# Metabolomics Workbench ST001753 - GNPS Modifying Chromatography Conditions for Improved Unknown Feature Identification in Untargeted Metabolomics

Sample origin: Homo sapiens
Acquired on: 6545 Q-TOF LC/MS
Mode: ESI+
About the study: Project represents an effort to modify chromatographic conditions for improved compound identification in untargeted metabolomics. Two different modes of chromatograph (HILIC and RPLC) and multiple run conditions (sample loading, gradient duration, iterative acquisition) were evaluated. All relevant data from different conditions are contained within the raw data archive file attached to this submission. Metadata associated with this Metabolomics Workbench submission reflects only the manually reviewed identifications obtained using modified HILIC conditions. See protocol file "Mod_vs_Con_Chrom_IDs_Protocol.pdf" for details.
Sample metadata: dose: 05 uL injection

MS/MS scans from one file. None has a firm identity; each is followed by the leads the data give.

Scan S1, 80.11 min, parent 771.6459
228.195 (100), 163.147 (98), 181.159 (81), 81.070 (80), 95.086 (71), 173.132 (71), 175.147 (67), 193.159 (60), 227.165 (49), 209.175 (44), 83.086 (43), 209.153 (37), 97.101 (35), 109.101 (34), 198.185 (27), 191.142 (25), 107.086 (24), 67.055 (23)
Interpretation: Fragments with one fitting formula: 163.147 C12H19+, 95.086 C7H11+, 81.070 C6H9+.

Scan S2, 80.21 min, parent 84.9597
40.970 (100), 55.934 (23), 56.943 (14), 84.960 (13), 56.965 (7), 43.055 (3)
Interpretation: Reads as inorganic or metal-containing ion.

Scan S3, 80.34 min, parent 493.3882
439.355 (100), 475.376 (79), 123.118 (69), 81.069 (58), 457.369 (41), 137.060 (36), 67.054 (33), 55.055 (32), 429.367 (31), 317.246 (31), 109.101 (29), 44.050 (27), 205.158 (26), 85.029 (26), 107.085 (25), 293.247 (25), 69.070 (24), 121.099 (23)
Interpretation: Fragments: 123.118 C9H15+, 81.069 C6H9+. Ion C30H53O5+, likely [M+H]+ of C30H52O5; structure open.

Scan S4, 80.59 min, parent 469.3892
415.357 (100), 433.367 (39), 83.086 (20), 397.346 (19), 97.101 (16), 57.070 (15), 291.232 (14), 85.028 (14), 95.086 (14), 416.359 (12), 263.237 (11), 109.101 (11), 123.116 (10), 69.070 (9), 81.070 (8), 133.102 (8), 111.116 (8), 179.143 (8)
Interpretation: Mass differences fit 3 H2O to 415.357. Formula candidates: C28H53O5+ (78% of fragment height). The first would be C28H52O5 as [M+H]+. If C28H53O5+: fragment formulas: 433.367 C28H49O3+, 415.357 C28H47O2+, 83.086 C6H11+.

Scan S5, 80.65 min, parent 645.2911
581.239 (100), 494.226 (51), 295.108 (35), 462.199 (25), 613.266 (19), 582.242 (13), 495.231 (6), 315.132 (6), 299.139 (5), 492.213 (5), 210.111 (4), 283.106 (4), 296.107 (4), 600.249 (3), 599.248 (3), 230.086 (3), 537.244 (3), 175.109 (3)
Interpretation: Mass differences fit CH4O to 613.266. Fragments: 581.239 C33H33N4O6+, 494.226 C27H32N3O6+. Best ion formula, uncertain: C35H41N4O8+. Class: Tetrapyrroles and derivatives.

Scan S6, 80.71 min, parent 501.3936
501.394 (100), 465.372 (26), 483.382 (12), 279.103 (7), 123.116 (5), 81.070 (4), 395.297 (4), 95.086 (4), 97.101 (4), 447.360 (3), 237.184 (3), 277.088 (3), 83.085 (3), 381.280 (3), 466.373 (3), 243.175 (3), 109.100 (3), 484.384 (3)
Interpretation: Mass differences fit H2O to 483.382, 2 H2O to 465.372. Fragment formulas: 483.382 C32H51O3+, 465.372 C32H49O2+. Best ion formula, uncertain: C32H53O4+.

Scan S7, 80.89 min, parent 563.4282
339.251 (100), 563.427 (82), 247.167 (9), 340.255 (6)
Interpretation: Fragments: 339.251 C18H36NaO4+, 247.167 C14H24NaO2+. Best ion formula, uncertain: C32H60NaO6+.

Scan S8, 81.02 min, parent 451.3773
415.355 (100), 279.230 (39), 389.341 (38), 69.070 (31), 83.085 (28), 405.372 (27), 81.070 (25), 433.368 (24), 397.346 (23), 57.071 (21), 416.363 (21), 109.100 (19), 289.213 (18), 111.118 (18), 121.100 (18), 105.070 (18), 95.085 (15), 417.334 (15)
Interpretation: Mass differences fit 2 H2O to 415.355, CH2O2 to 405.372, 3 H2O to 397.346. A weak lead: FA 28:3;O2, C28H50O4, [M+H]+.

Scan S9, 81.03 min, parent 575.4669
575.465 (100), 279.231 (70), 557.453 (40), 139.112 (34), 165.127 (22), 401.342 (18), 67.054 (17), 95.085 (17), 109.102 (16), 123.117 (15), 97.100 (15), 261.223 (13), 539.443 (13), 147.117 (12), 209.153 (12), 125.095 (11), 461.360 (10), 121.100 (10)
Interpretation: Fragment formulas: 401.342 C27H45O2+, 279.231 C18H31O2+, 165.127 C11H17O+, 139.112 C9H15O+. Best ion formula, uncertain: C36H63O5+.

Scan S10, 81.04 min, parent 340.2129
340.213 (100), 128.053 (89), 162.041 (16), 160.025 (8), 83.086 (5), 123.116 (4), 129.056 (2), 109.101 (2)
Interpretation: Fragments with one fitting formula: 162.041 C6H4N5O+, 83.086 C6H11+. Formula candidates: C19H34NS2+ (94% of fragment height).

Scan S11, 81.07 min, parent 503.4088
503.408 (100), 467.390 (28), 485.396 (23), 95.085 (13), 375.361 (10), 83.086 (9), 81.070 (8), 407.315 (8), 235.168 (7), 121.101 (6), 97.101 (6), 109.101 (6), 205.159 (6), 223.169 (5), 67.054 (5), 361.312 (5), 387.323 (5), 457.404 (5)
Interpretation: Mass differences fit CH2O2 to 457.404. Fragment formulas: 375.361 C26H47O+, 95.085 C7H11+, 83.086 C6H11+. Composition C32H55O4+; not identified further.

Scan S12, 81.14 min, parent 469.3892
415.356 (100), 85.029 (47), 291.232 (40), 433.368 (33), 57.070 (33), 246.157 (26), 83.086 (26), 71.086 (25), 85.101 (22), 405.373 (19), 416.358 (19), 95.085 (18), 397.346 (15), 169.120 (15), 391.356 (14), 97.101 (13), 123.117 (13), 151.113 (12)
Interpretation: Mass differences fit 2 H2O to 433.368, 3 H2O to 415.356, CH2O2 + H2O to 405.373. Formula candidates: C28H53O5+ (67% of fragment height). The first would be C28H52O5 as [M+H]+. If C28H53O5+: fragment formulas: 433.368 C28H49O3+, 415.356 C28H47O2+, 85.029 C4H5O2+, 83.086 C6H11+, 71.086 C5H11+, 57.070 C4H9+.

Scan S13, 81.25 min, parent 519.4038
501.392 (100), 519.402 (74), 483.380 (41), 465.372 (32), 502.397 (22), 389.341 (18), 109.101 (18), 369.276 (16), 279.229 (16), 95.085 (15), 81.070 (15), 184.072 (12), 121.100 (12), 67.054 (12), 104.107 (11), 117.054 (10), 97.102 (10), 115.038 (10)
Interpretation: Mass differences fit H2O to 501.392, 3 H2O to 465.372. Peaks explained: 501.392 C32H53O4+, 465.372 C32H49O2+. Best ion formula, uncertain: C32H55O5+.

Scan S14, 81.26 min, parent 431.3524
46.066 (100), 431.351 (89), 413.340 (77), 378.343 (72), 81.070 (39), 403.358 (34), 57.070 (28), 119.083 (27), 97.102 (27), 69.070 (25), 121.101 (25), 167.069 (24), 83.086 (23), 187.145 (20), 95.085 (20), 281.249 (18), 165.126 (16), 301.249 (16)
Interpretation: Mass differences fit CO to 403.358. Best ion formula, uncertain: C28H47O3+. This ion alone may not settle the call.

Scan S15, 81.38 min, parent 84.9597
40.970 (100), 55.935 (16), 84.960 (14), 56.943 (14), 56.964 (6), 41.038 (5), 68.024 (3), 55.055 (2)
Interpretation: Reads as inorganic or metal-containing ion.

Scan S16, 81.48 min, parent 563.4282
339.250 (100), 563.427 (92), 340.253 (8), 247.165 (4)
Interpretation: Best ion formula, uncertain: C32H60NaO6+.

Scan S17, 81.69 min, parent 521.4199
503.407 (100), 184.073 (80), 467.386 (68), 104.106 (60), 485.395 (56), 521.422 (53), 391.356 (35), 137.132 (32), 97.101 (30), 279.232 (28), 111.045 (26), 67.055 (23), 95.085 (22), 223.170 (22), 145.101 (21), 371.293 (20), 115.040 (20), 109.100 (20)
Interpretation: Fragments with one fitting formula: 137.132 C10H17+, 97.101 C7H13+, 95.085 C7H11+.

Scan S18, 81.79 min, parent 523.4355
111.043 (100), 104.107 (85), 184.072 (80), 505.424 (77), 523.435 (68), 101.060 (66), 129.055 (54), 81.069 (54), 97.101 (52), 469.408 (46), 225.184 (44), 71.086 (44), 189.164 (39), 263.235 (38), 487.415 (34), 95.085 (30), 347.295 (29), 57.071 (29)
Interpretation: Mass differences fit H2O to 505.424, 2 H2O to 487.415. Fragments with one fitting formula: 111.043 C6H7O2+, 104.107 C5H14NO+, 101.060 C5H9O2+. Possible markers: 104.107 (choline).

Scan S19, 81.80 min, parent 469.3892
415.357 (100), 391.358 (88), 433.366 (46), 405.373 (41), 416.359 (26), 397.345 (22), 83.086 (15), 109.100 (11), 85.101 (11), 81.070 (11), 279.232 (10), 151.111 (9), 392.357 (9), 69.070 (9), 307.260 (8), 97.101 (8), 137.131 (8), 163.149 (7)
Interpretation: Mass differences fit 3 H2O to 415.357, CH2O2 + H2O to 405.373. Fragments with one fitting formula: 85.101 C6H13+, 83.086 C6H11+, 81.070 C6H9+.

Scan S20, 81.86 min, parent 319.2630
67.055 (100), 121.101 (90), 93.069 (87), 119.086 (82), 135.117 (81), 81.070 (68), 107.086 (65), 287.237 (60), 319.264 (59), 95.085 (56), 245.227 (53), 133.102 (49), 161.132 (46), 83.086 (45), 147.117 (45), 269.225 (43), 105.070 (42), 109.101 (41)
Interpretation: Mass differences fit CH4O to 287.237. Peaks explained: 135.117 C10H15+, 121.101 C9H13+, 119.086 C9H11+, 93.069 C7H9+, 81.070 C6H9+, 67.055 C5H7+. A weak lead: FA 20:3;O methyl ester, C21H36O3, [M+H-H2O]+.

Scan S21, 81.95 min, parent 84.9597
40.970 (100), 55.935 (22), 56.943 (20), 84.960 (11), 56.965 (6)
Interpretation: Reads as inorganic or metal-containing ion.

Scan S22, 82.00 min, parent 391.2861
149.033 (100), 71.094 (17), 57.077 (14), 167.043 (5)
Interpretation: Reads as siloxane background ion. This scan alone may not settle the call.

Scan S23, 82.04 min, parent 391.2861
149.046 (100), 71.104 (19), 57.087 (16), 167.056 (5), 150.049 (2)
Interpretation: Reads as siloxane background ion.

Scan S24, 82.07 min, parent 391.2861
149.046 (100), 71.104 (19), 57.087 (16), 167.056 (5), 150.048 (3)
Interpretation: Reads as siloxane background ion.

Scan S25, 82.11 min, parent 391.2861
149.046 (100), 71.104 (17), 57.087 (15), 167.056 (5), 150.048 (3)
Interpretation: Reads as siloxane background ion. This scan alone may not settle the call.
